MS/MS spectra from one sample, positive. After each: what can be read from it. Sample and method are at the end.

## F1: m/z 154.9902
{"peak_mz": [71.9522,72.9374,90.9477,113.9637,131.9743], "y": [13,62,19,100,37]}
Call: Likely inorganic or metal-containing ion. RT 335 s.

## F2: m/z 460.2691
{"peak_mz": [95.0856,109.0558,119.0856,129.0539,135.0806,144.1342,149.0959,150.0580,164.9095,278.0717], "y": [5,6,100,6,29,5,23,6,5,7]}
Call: Tentative composition C26H38NO6+. RT 334 s.
Peaks: 95.0856: C7H11+; 119.0856: C9H11+; 129.0539: C6H9O3+; 135.0806: C9H11O+; 149.0959: C10H13O+

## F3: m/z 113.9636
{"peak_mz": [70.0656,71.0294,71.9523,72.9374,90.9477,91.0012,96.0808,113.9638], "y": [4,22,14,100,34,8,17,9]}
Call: Probably not a sample metabolite as such: iron adduct ion, FeC2H4NO+. RT 334 s.

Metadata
Species: Rattus norvegicus
Instrument: Q Exactive
Preparation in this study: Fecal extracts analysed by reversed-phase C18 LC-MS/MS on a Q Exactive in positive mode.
Run details: material: feces; setting: chronic disruption of rhythms; treatment: prebiotic diet
Project: ONR Primary - Rat - fecal
Tags: ONR, Stool, metabolomics, sleep, GNPS
